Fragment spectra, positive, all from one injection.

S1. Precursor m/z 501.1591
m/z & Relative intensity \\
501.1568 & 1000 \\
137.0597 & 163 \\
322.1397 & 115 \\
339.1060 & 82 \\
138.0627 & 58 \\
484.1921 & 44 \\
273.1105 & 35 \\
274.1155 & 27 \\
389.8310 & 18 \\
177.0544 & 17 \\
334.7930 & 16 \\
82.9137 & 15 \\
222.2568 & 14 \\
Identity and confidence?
Mass differences fit C6H10O5 to 339.1060, C12H20O10 to 177.0544. No formula scored well. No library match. Eluted at 116 s.

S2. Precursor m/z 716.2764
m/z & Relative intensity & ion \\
163.0752 & 1000 & C10H11O2+ \\
131.0491 & 608 & C9H7O+ \\
165.0546 & 113 & C9H9O3+ \\
203.0699 & 101 & C12H11O3+ \\
613.2170 & 73 &  \\
512.2949 & 61 &  \\
85.0287 & 52 & C4H5O2+ \\
Best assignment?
[M+NH4]+ of C32H42O17; a weak lead is COc1cc(C2OCC3(O)C(c4ccc(OC5OC(CO)C(O)C(O)C5O)c(OC)c4)OCC23)ccc1OC1OC(CO)C(O)C(O)C1O or something close to it. Confidence 0.52. Eluted at 218 s.
Ranked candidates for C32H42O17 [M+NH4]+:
COc1cc(C2OCC3(O)C(c4ccc(OC5OC(CO)C(O)C(O)C5O)c(OC)c4)OCC23)ccc1OC1OC(CO)C(O)C(O)C1O 0.41
not listed 0.59

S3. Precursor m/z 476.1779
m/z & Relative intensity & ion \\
219.0650 & 1000 & C12H11O4+ \\
243.0649 & 644 & C14H11O4+ \\
261.0755 & 615 & C14H13O5+ \\
279.0858 & 475 & C14H15O6+ \\
215.0699 & 408 & C13H11O3+ \\
233.0803 & 345 & C13H13O4+ \\
85.0288 & 248 & C4H5O2+ \\
165.0543 & 214 & C9H9O3+ \\
173.0595 & 194 & C11H9O2+ \\
189.0547 & 157 & C11H9O3+ \\
147.0438 & 134 & C9H7O2+ \\
145.0493 & 129 & C6H9O4+ \\
127.0390 & 125 & C6H7O3+ \\
197.0595 & 124 & C13H9O2+ \\
201.0546 & 109 & C12H9O3+ \\
199.0749 & 108 & C13H11O2+ \\
231.0649 & 86 & C13H11O4+ \\
161.0591 & 85 & C10H9O2+ \\
97.0287 & 71 & C5H5O2+ \\
145.0645 & 70 & C10H9O+ \\
191.0701 & 66 & C11H11O3+ \\
177.0544 & 61 & C10H9O3+ \\
168.0655 & 56 & C8H10NO3+ \\
117.0547 & 45 & C5H9O3+ \\
175.0751 & 39 &  \\
207.0658 & 38 &  \\
243.0897 & 36 &  \\
249.0752 & 35 &  \\
Which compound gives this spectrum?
Best ion formula, uncertain: C20H30NO12+. Confidence 0.59. Eluted at 115 s.

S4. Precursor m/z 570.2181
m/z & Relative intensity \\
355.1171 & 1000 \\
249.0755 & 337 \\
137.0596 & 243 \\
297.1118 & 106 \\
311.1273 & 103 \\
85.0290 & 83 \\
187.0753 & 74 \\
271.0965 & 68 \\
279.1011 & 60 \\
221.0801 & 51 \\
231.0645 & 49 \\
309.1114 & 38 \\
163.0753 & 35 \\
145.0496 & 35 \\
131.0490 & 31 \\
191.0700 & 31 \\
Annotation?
Ion C26H36NO13+, likely [M+NH4]+ of C26H32O13; structure open. Much of the strong signal is not assigned to this ion. Eluted at 242 s.

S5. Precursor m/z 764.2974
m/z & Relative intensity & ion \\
181.0857 & 1000 & C10H13O3+ \\
165.0545 & 293 & C9H9O3+ \\
137.0595 & 290 & C8H9O2+ \\
151.0753 & 228 & C9H11O2+ \\
163.0749 & 166 & C10H11O2+ \\
131.0492 & 85 & C9H7O+ \\
151.0390 & 55 & C8H7O3+ \\
225.0750 & 51 & C11H13O5+ \\
193.0498 & 33 &  \\
165.0905 & 30 &  \\
Identity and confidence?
Best ion formula, uncertain: C33H50NO19+. Confidence 0.79. Eluted at 234 s.

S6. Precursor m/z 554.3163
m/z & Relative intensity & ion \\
163.0752 & 1000 & C10H11O2+ \\
131.0491 & 575 & C9H7O+ \\
177.1636 & 228 & C13H21+ \\
167.0701 & 165 & C9H11O3+ \\
213.1846 & 116 & C13H25O2+ \\
327.1223 & 70 &  \\
203.0700 & 64 & C12H11O3+ \\
195.1741 & 57 & C13H23O+ \\
153.0544 & 54 & C8H9O3+ \\
191.0700 & 53 & C11H11O3+ \\
345.1327 & 39 &  \\
145.0493 & 38 &  \\
339.1225 & 38 &  \\
85.0289 & 35 &  \\
103.0545 & 35 &  \\
205.0855 & 34 &  \\
357.1333 & 34 &  \\
Which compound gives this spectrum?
Ion C25H48NO12+, likely [M+NH4]+ of C25H44O12; structure open. This scan alone may not settle the call. Confidence 0.86. Eluted at 238 s.

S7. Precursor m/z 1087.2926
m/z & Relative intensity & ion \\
455.0966 & 1000 &  \\
163.0387 & 263 & C9H7O3+ \\
437.0866 & 115 & C23H17O9+ \\
325.0912 & 114 & C15H17O8+ \\
What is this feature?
Ion C48H56NaO27+, likely [M+Na]+ of C48H56O27; structure open. Another ion of the same compound would help confirm this. Confidence 0.84. Eluted at 250 s.

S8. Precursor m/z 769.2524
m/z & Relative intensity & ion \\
607.1998 & 1000 & C27H36NaO14+ \\
769.2499 & 648 & C33H46NaO19+ (precursor) \\
575.1727 & 123 & C26H32NaO13+ \\
675.4075 & 63 &  \\
349.3913 & 50 &  \\
322.7062 & 48 &  \\
466.8305 & 46 &  \\
82.9923 & 40 &  \\
78.0090 & 39 &  \\
Best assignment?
Best ion formula, uncertain: C33H46NaO19+. Confidence 0.62. Eluted at 234 s.

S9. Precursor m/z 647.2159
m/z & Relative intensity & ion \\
647.2137 & 1000 & C26H40NaO17+ (precursor) \\
415.1205 & 431 & C16H24NaO11+ \\
485.1626 & 421 & C20H30NaO12+ \\
383.0942 & 70 & C15H20NaO10+ \\
453.1359 & 57 & C19H26NaO11+ \\
243.0839 & 14 &  \\
Which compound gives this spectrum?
Ion C26H40NaO17+, likely [M+Na]+ of C26H40O17; structure open. Confidence 0.88. Eluted at 250 s.

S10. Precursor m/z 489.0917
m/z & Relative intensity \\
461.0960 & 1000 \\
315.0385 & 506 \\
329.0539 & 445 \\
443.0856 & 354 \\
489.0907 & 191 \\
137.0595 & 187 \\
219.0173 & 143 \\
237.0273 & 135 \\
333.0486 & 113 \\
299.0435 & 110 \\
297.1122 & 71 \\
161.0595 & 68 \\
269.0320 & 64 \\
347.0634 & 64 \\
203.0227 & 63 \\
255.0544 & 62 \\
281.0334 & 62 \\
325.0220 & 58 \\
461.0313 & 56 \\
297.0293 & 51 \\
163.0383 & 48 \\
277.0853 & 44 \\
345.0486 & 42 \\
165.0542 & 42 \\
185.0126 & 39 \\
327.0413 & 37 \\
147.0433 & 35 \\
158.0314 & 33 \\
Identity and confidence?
Mass differences fit CO to 461.0960, CH2O2 to 443.0856. No formula scored well. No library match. Eluted at 222 s.

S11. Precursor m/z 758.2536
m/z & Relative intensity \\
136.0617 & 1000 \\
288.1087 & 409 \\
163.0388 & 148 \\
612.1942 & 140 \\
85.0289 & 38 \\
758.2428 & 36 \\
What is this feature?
Mass differences fit C6H10O4 to 612.1942. Small ions: 136.0617 C5H6N5+. No formula scored well. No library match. Eluted at 116 s.

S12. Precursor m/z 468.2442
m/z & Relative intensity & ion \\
211.0960 & 1000 & C11H15O4+ \\
243.1223 & 910 & C12H19O5+ \\
169.0857 & 909 & C9H13O3+ \\
183.1012 & 272 & C10H15O3+ \\
206.0441 & 102 & C10H8NO4+ \\
225.1112 & 85 & C12H17O4+ \\
334.6573 & 73 &  \\
468.2507 & 66 &  \\
161.0593 & 47 & C10H9O2+ \\
157.1222 & 45 & C9H17O2+ \\
185.8614 & 44 &  \\
151.0749 & 41 & C9H11O2+ \\
376.6699 & 40 &  \\
113.9156 & 39 &  \\
86.0260 & 38 &  \\
82.9141 & 38 &  \\
183.1282 & 35 &  \\
69.9275 & 32 &  \\
What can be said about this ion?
Ion C20H38NO11+, likely [M+NH4]+ of C20H34O11; structure open. This scan alone may not settle the call. Confidence 0.92. Eluted at 229 s.

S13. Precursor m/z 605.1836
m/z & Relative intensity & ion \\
587.1728 & 1000 & C27H32NaO13+ (loss of H2O) \\
425.1198 & 135 & C21H22NaO8+ \\
605.1802 & 122 & C27H34NaO14+ (precursor) \\
559.2062 & 35 &  \\
Which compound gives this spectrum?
Ion C27H34NaO14+, likely [M+Na]+ of C27H34O14; structure open. Confidence 0.73. Eluted at 242 s.
Ranked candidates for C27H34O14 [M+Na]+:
O=C(CCc1ccccc1)c1c(O)c(C2OC(CO)C(O)C(O)C2O)c(O)c(C2OC(CO)C(O)C(O)C2O)c1O 0.44
not listed 0.56

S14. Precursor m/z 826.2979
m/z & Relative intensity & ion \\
225.0754 & 1000 & C11H13O5+ \\
165.0545 & 650 & C9H9O3+ \\
243.0859 & 618 & C11H15O6+ \\
151.0388 & 434 & C8H7O3+ \\
211.0599 & 397 & C10H11O5+ \\
193.0493 & 201 & C10H9O4+ \\
207.0649 & 107 & C11H11O4+ \\
85.0289 & 37 &  \\
145.0497 & 35 &  \\
What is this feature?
Best ion formula, uncertain: C34H52NO22+. Confidence 0.66. Eluted at 246 s.

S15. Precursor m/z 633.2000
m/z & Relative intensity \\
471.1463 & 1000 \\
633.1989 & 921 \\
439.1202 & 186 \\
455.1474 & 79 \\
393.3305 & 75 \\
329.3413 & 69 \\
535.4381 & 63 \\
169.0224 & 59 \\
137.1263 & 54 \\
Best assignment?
Ion formula C34H33O12+; adduct and structure open. This scan alone may not settle the call. Eluted at 220 s.

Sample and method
Source: Fraxinus pennsylvanica
MS platform: Orbitrap Fusion
Setting: botanical garden, adult live plants
Material: leaf
Project: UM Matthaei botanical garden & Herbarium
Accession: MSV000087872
